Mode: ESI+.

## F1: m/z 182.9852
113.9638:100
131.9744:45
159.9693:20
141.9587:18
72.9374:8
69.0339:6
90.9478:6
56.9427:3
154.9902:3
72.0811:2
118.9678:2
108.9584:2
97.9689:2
Reads as inorganic or metal-containing ion. Retention 4.6 min.

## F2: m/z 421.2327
341.2688:100 [C18H38NaO4+ (loss of HPO3)]
80.9480:68
146.9820:23 [C2H5NaO4P+]
82.9453:18
307.2988:13
224.2178:13
57.0348:10
Ion formula probably C18H39NaO7P+. Retention 4.6 min.
Structure candidates for C18H39O7P [M+Na]+, most likely first: 2-[2-(2-dodecoxyethoxy)ethoxy]ethyl dihydrogen phosphate, CCCCCCCCCCCCOCCOCCOCCOP(=O)(O)O, p=0.07 | CC(C)CC(C)CC(CC(C)C)OCCOCCOCCOP(=O)(O)O (in silico), p=0.05 | other, p=0.88

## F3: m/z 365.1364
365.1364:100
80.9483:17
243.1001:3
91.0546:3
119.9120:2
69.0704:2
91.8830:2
Ion formula probably C20H22NaO5+. A better scan would help confirm this. Retention 4.6 min.

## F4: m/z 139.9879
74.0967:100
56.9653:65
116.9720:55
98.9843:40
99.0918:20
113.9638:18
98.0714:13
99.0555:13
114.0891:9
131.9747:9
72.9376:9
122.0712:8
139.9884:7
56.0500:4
Reads as inorganic or metal-containing ion. Retention 4.6 min.

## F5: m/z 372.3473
305.2111:100
137.0600:60
97.1012:55 [C7H13+]
95.0856:54 [C7H11+]
69.0703:52 [C5H9+]
83.0857:51 [C6H11+]
89.0597:40
81.0700:39 [C6H9+]
111.1171:37 [C8H15+]
109.1012:33 [C8H13+]
71.0860:31 [C5H11+]
133.0861:31
57.0704:29 [C4H9+]
323.2209:29
C22H46NO3+; most likely C22H42O3 as [M+NH4]+. No structure assigned. Retention 4.6 min.

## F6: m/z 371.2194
371.2202:100 [precursor]
89.0598:23
305.2117:13 [C19H29O3+ (loss of C2H3NaO)]
133.0862:13
95.0857:9 [C7H11+]
137.0600:9 [C8H9O2+]
80.9482:5
67.0548:4 [C5H7+]
81.0702:4 [C6H9+]
83.0856:3 [C6H11+]
57.0702:3 [C4H9+]
335.2952:3
111.1170:3 [C8H15+]
97.1014:3 [C7H13+]
C21H32NaO4+; most likely C21H32O4 as [M+Na]+. No structure assigned. Retention 4.6 min.
Structure candidates for C21H32O4 [M+Na]+, most likely first: [10]-Gingerdione, CCCCCCCCCC(=O)CC(=O)CCc1ccc(O)c(OC)c1, p=0.13 | 6-hydroxy-1-(4-hydroxy-3-methoxyphenyl)tetradec-4-en-3-one, CCCCCCCCC(O)C=CC(=O)CCc1ccc(O)c(OC)c1, p=0.04 | other, p=0.83

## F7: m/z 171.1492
171.1494:100 [precursor]
89.0711:78 [C3H9N2O+ (loss of C6H10)]
72.0447:49 [C3H6NO+ (loss of C6H13N)]
130.0612:48
100.1121:48 [C6H14N+ (loss of C3H5NO)]
88.9528:28
83.0858:19 [C6H11+ (loss of C3H8N2O)]
148.9769:17
130.9671:11
125.9614:6
142.1469:5
147.9458:5
72.0814:5 [C4H10N+ (loss of C5H9NO)]
111.0557:5
C9H19N2O+; most likely C9H18N2O as [M+H]+. No structure assigned. Retention 4.6 min.

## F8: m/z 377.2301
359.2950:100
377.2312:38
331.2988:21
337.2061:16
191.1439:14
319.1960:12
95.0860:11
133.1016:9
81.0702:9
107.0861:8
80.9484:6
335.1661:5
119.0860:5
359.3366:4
Ion formula C20H34NaO5+; adduct and structure open. Another ion of the same compound would help confirm this. Much of the strong signal is not assigned to this ion. Retention 4.6 min.

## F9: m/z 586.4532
89.0598:100 [C4H9O2+]
133.0862:52 [C6H13O3+]
57.0704:27 [C4H9+]
177.1125:18 [C8H17O4+]
85.1013:17 [C6H13+]
71.0857:17 [C5H11+]
87.0441:4 [C4H7O2+]
243.2314:4
117.0910:3
73.0653:3
287.2576:3
131.0708:3
97.1013:3
447.3473:2
[M+NH4]+ of C29H60O10; a weak lead is CCCCCCCCCCCOCCOCCOCCOCCOCCOCCOCCOCCOCCO or something close to it. Likely class: Organooxygen compounds. Retention 4.6 min.
Structure candidates for C29H60O10 [M+NH4]+, most likely first: CCCCCCCCCCCOCCOCCOCCOCCOCCOCCOCCOCCOCCO, p=0.61 | other, p=0.39

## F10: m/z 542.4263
89.0598:100 [C4H9O2+]
133.0861:50 [C6H13O3+]
57.0704:22 [C4H9+]
71.0859:18 [C5H11+]
85.1014:18 [C6H13+]
177.1125:15 [C8H17O4+]
117.0915:6 [C6H13O2+]
525.3953:5
87.0442:5 [C4H7O2+]
371.2278:3
243.2325:3
80.9482:2
73.0651:2
447.3484:2
[M+NH4]+ of C27H56O9; a weak lead is CCCCCCCCCCCOCCOCCOCCOCCOCCOCCOCCOCCO or something close to it. Retention 4.6 min.
Structure candidates for C27H56O9 [M+NH4]+, most likely first: CCCCCCCCCCCOCCOCCOCCOCCOCCOCCOCCOCCO, p=0.61 | other, p=0.39

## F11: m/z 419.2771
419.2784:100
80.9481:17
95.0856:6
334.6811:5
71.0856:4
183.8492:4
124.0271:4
Ion formula probably C23H40NaO5+. A better scan would help confirm this. Retention 4.6 min.

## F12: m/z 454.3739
89.0598:100 [C4H9O2+]
133.0861:52 [C6H13O3+]
57.0704:20 [C4H9+]
283.1744:18 [C12H27O7+]
85.1013:17 [C6H13+]
71.0859:16 [C5H11+]
177.1123:15 [C8H17O4+]
437.3463:11 [C23H49O7+ (loss of NH3)]
80.9481:4
447.3461:3
73.0652:3
243.2317:2
239.1485:2
99.1170:2
[M+NH4]+ of C23H48O7; a weak lead is CCCCCCCCCCCOCCOCCOCCOCCOCCOCCO or something close to it. Likely class: Organooxygen compounds. Retention 4.7 min.
Structure candidates for C23H48O7 [M+NH4]+, most likely first: CCCCCCCCCCCOCCOCCOCCOCCOCCOCCO, p=0.67 | other, p=0.33

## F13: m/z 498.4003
89.0598:100 [C4H9O2+]
133.0860:55 [C6H13O3+]
57.0705:20 [C4H9+]
71.0858:19 [C5H11+]
177.1124:18 [C8H17O4+]
80.9482:14
85.1014:14 [C6H13+]
327.2004:12 [C14H31O8+]
101.0709:6
481.3786:6
342.4007:4
87.0438:4
287.2565:4
129.1639:4
[M+NH4]+ of C25H52O8; a weak lead is CCCCCCCCCCCOCCOCCOCCOCCOCCOCCOCCO or something close to it. Likely class: Organooxygen compounds. Retention 4.7 min.
Structure candidates for C25H52O8 [M+NH4]+, most likely first: CCCCCCCCCCCOCCOCCOCCOCCOCCOCCOCCO, p=0.70 | other, p=0.30

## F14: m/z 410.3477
89.0598:100
133.0861:49
57.0704:26 [C4H9+]
239.1492:26 [C10H23O6+]
71.0859:19 [C5H11+]
85.1014:17 [C6H13+]
393.3216:15 [C21H45O6+ (loss of NH3)]
177.1124:11
80.9482:6
97.1013:4 [C7H13+]
195.1233:4
151.0971:4
243.2328:2
73.0650:2
[M+NH4]+ of C21H44O6; a weak lead is 2-[2-[2-[2-(2-undecoxyethoxy)ethoxy]ethoxy]ethoxy]ethanol, CCCCCCCCCCCOCCOCCOCCOCCOCCO or something close to it. Likely class: Organooxygen compounds. Retention 4.7 min.
Structure candidates for C21H44O6 [M+NH4]+, most likely first: 2-[2-[2-[2-(2-undecoxyethoxy)ethoxy]ethoxy]ethoxy]ethanol, CCCCCCCCCCCOCCOCCOCCOCCOCCO, p=0.65 | CC(C)CCCCCCCCOCCOCCOCCOCCOCCO, p=0.05 | other, p=0.30

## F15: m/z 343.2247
343.2241:100 [precursor]
89.0597:28
80.9485:17
133.0865:16
87.0446:14 [C4H7O2+]
301.1422:6
95.0859:5 [C7H11+]
105.0336:5 [C7H5O+]
90.9768:4
67.0547:4 [C5H7+]
81.0705:4 [C6H9+]
69.0704:3 [C5H9+]
171.7911:3
143.8209:3
C20H32NaO3+; most likely C20H32O3 as [M+Na]+. No structure assigned. Retention 4.7 min.
Structure candidates for C20H32O3 [M+Na]+, most likely first: CC(CC=C1C(C)C(=O)CC2C(C)(C)CCCC12C)CC(=O)O, p=0.10 | vigulariol, C=C1CCC(C(C)C)C2C1C1CC(C)(O)C3CCC(C)(O3)C2O1, p=0.03 | other, p=0.87

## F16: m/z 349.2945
89.0598:100
133.0858:41
57.0704:32 [C4H9+]
71.0860:30 [C5H11+]
195.1228:28 [C8H19O5+]
179.1436:26 [C12H19O+]
227.2006:23
80.9481:22
317.2120:20
123.0805:11 [C8H11O+]
85.1016:9 [C6H13+]
82.9450:8
201.1283:8
83.0859:8 [C6H11+]
[M+H]+ of C19H40O5; a weak lead is 2-[2-[2-(2-undecoxyethoxy)ethoxy]ethoxy]ethanol, CCCCCCCCCCCOCCOCCOCCOCCO or something close to it. Likely class: Organooxygen compounds. Retention 4.7 min.
Structure candidates for C19H40O5 [M+H]+, most likely first: 2-[2-[2-(2-undecoxyethoxy)ethoxy]ethoxy]ethanol, CCCCCCCCCCCOCCOCCOCCOCCO, p=0.68 | other, p=0.32

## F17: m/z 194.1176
194.1176:100 [precursor]
135.0441:58 [C8H7O2+ (loss of C3H9N)]
58.0656:17 [C3H8N+]
89.0600:3
107.0493:2 [C7H7O+ (loss of C4H9NO)]
136.0477:2
111.9685:1
133.0863:1
C11H16NO2+; most likely C11H16NO2 as [M]+. No structure assigned. Retention 4.7 min.
Structure candidates for C11H16NO2 [M]+, most likely first: (4-carboxyphenyl)methyl-trimethylazanium, C[N+](C)(C)Cc1ccc(C(=O)O)cc1, p=0.57 | (3-carboxyphenyl)methyl-trimethylazanium, C[N+](C)(C)Cc1cccc(C(=O)O)c1, p=0.06 | other, p=0.37

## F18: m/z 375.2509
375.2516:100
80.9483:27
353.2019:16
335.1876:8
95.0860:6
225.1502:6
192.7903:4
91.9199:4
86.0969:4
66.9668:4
By mass alone: 95.0860 C7H11+, 86.0969 C5H12N+. Retention 4.7 min.

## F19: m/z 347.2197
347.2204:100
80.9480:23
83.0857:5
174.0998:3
Ion formula probably C21H31O4+. A better scan would help confirm this. Retention 4.7 min.

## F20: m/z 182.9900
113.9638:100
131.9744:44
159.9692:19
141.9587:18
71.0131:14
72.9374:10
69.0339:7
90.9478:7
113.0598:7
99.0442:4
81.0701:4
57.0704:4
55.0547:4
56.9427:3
Reads as inorganic or metal-containing ion. A better scan would help confirm this. Retention 4.7 min.

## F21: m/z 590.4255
89.0598:100
133.0861:58
71.0859:37 [C5H11+]
291.2314:25 [C19H31O2+]
121.0647:23 [C8H9O+]
247.2056:20 [C17H27O+]
85.1015:20 [C6H13+]
177.1125:18
165.0910:17 [C10H13O2+]
57.0704:15 [C4H9+]
87.0442:15 [C4H7O2+]
449.3978:15 [C29H53O3+]
129.0551:8 [C6H9O3+]
357.3531:8
[M+NH4]+ of C31H56O9; a weak lead is CCCCCCCCCc1ccc(OCCOCCOCCOCCOCCOCCOCCOCCO)cc1 or something close to it. Likely class: Phenol ethers. Retention 4.7 min.
Structure candidates for C31H56O9 [M+NH4]+, most likely first: CCCCCCCCCc1ccc(OCCOCCOCCOCCOCCOCCOCCOCCO)cc1, p=0.42 | CCCCCCC(C)(C)c1ccc(OCCOCCOCCOCCOCCOCCOCCOCCO)cc1, p=0.07 | CCC(C)CCC(CC)c1ccc(OCCOCCOCCOCCOCCOCCOCCOCCO)cc1, p=0.03 | other, p=0.48

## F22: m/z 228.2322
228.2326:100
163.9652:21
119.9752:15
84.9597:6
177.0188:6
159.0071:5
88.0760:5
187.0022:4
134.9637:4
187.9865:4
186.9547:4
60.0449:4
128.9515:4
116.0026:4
Ion formula probably C14H30NO+. A better scan would help confirm this. Retention 4.7 min.

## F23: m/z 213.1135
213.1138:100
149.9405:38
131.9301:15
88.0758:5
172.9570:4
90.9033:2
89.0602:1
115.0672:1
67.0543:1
Reads as inorganic or metal-containing ion. Retention 4.8 min.

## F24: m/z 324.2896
307.2628:100 [C20H35O2+ (loss of NH3)]
80.9481:93
81.0700:81 [C6H9+]
95.0857:78 [C7H11+]
67.0546:59 [C5H7+]
69.0702:58 [C5H9+]
109.1014:57 [C8H13+]
93.0699:40 [C7H9+]
83.0858:34 [C6H11+]
71.0859:33 [C5H11+]
123.1176:31 [C9H15+]
135.1178:30 [C10H15+]
107.0860:29 [C8H11+]
153.1281:29 [C10H17O+]
C20H38NO2+; most likely C20H34O2 as [M+NH4]+. No structure assigned. Retention 4.8 min.

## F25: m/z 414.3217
271.1539:100 [C14H23O5+]
89.0599:67
121.0651:55 [C8H9O+]
71.0859:42 [C5H11+]
133.0860:33
85.1014:30 [C6H13+]
165.0916:30 [C10H13O2+]
57.0705:25 [C4H9+]
95.0856:23 [C7H11+]
93.0700:19 [C7H9+]
207.1385:16 [C13H19O2+]
81.0701:15 [C6H9+]
80.9478:8
59.0610:8
[M+NH4]+ of C23H40O5; a weak lead is nonoxynol 4, CCCCCCCCCc1ccc(OCCOCCOCCOCCO)cc1 or something close to it. Retention 4.8 min.
Structure candidates for C23H40O5 [M+NH4]+, most likely first: CCCCCCC(C)(C)c1ccc(OCCOCCOCCOCCO)cc1, p=0.30 | nonoxynol 4, CCCCCCCCCc1ccc(OCCOCCOCCOCCO)cc1, p=0.19 | other, p=0.51

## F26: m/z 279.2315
149.0235:100
95.0856:76 [C7H11+]
81.0701:69 [C6H9+]
69.0702:43 [C5H9+]
67.0546:42 [C5H7+]
109.1013:36 [C8H13+]
279.2325:35 [precursor]
80.9481:33
153.1275:33 [C10H17O+]
57.0703:30 [C4H9+]
121.1013:28 [C9H13+]
93.0700:28 [C7H9+]
107.0855:23 [C8H11+]
83.0857:22 [C6H11+]
Ion formula C18H31O2+; adduct and structure open. Likely class: Fatty Acyls. Retention 4.8 min.

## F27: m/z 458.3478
315.1805:100 [C16H27O6+]
89.0598:100
121.0649:84 [C8H9O+]
133.0860:69
165.0912:55 [C10H13O2+]
71.0859:45 [C5H11+]
85.1014:32 [C6H13+]
209.1182:26 [C12H17O3+]
247.2056:19 [C17H27O+]
57.0705:18 [C4H9+]
291.2317:17
441.3207:13 [C25H45O6+ (loss of NH3)]
177.1126:11
147.0805:6 [C10H11O+]
[M+NH4]+ of C25H44O6; a weak lead is CCCCCCCCCc1ccc(OCCOCCOCCOCCOCCO)cc1 or something close to it. Retention 4.8 min.
Structure candidates for C25H44O6 [M+NH4]+, most likely first: CCCCCCC(C)(C)c1ccc(OCCOCCOCCOCCOCCO)cc1, p=0.28 | CCCCCCCCCc1ccc(OCCOCCOCCOCCOCCO)cc1, p=0.14 | other, p=0.58

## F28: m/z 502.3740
89.0598:100
133.0860:63
71.0859:48 [C5H11+]
121.0649:43 [C8H9O+]
165.0911:37 [C10H13O2+]
359.2070:36 [C18H31O7+]
85.1015:29 [C6H13+]
291.2307:28
247.2059:23 [C17H27O+]
57.0704:21 [C4H9+]
177.1121:18
80.9481:17
485.3505:14 [C27H49O7+ (loss of NH3)]
209.1178:6 [C12H17O3+]
[M+NH4]+ of C27H48O7; a weak lead is CCCCCCCCCc1ccc(OCCOCCOCCOCCOCCOCCO)cc1 or something close to it. Likely class: Benzene and substituted derivatives. Retention 4.8 min.
Structure candidates for C27H48O7 [M+NH4]+, most likely first: CCCCCCC(C)(C)c1ccc(OCCOCCOCCOCCOCCOCCO)cc1, p=0.21 | CCCCCCCCCc1ccc(OCCOCCOCCOCCOCCOCCO)cc1, p=0.14 | other, p=0.65

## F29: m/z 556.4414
89.0598:100 [C4H9O2+]
133.0861:52 [C6H13O3+]
371.2287:23 [C16H35O9+]
80.9483:21
177.1124:17 [C8H17O4+]
82.9451:7
87.0443:5 [C4H7O2+]
211.1607:4
311.8958:4
243.0125:4
291.9415:4
63.9730:3
[M+NH4]+ of C28H58O9; probably Octaethylene glycol monododecyl ether, CCCCCCCCCCCCOCCOCCOCCOCCOCCOCCOCCOCCO or a near isomer. Likely class: Organooxygen compounds. Retention 4.8 min.
Structure candidates for C28H58O9 [M+NH4]+, most likely first: Octaethylene glycol monododecyl ether, CCCCCCCCCCCCOCCOCCOCCOCCOCCOCCOCCOCCO, p=0.73 | other, p=0.27

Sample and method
Source given for the study: environmental samples
Acquired on: Q Exactive
Preparation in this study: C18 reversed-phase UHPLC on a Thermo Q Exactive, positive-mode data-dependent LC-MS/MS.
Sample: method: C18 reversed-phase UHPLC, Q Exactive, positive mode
Dataset: EMP 500 Metabolomics
MassIVE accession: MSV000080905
